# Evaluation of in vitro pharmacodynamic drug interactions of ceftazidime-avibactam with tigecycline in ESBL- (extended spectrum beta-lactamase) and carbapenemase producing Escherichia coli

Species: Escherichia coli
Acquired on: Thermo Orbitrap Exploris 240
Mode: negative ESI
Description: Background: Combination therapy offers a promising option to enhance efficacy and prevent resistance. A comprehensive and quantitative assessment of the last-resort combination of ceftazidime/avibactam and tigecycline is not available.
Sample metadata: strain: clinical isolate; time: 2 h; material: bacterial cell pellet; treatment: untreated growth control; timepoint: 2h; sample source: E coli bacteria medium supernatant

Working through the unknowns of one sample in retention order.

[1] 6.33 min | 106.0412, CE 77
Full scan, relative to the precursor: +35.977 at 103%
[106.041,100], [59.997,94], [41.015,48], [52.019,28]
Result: Ion formula probably C5H4N3-. A better scan would help confirm this.

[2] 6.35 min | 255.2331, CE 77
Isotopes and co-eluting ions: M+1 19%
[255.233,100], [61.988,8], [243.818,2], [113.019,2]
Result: Ion formula probably C16H31O2-.

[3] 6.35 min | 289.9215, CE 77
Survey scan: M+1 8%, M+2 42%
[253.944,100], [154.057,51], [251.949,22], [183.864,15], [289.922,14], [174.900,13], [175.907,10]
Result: Reads as inorganic or metal-containing ion.

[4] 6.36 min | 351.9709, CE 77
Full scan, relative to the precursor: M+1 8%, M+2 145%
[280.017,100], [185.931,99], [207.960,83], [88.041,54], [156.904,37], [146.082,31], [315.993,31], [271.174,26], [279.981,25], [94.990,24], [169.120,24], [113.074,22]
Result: Reads as inorganic or metal-containing ion. A better scan would help confirm this.

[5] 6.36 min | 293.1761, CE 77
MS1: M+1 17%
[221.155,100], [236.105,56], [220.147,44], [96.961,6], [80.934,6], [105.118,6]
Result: Tentative formulas, best first: C17H25O4-, score 0.89.

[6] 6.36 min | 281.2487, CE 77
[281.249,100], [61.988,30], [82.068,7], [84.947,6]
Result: The ion is C18H33O2-. The spectrum may be mixed.

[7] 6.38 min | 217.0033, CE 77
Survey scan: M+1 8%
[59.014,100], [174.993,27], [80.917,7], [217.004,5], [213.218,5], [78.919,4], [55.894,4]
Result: Tentative formulas, best first: C4H11O6P2-, score 0.41; C5H5N4O4S-, score 0.12. Precursor loses C2H2O to 174.993.

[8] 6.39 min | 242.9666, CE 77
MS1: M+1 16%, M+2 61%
[59.014,100] [C2H3O2-], [241.012,7], [66.998,6], [113.059,6], [129.097,6]
Result: Ion formula probably C9H8BrO3-.
Structure candidates for C9H9BrO3 [M-H]-, most likely first: (3-bromo-4-hydroxyphenyl)methyl acetate, CC(=O)OCc1ccc(O)c(Br)c1 0.14; something else 0.86

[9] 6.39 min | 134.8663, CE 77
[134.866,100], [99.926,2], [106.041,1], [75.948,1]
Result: Reads as inorganic or metal-containing ion. A better scan would help confirm this.

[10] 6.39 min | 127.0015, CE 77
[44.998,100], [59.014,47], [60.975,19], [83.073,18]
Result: Likely salt cluster ion: C3H4O4Na-.

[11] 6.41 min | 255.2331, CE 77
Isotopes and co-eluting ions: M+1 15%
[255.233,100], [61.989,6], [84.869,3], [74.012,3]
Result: Ion formula probably C16H31O2-.

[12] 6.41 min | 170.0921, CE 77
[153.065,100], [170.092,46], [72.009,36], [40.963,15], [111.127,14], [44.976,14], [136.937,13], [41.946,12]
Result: Precursor loses NH3 to 153.065.

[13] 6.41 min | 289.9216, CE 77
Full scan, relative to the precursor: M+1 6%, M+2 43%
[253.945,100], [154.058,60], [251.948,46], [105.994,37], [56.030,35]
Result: Reads as inorganic or metal-containing ion. A better scan would help confirm this.

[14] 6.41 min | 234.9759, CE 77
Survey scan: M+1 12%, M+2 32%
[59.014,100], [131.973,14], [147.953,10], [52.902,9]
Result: Reads as inorganic or metal-containing ion. A better scan would help confirm this.

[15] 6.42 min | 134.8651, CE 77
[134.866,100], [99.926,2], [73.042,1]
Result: Reads as inorganic or metal-containing ion. A better scan would help confirm this.
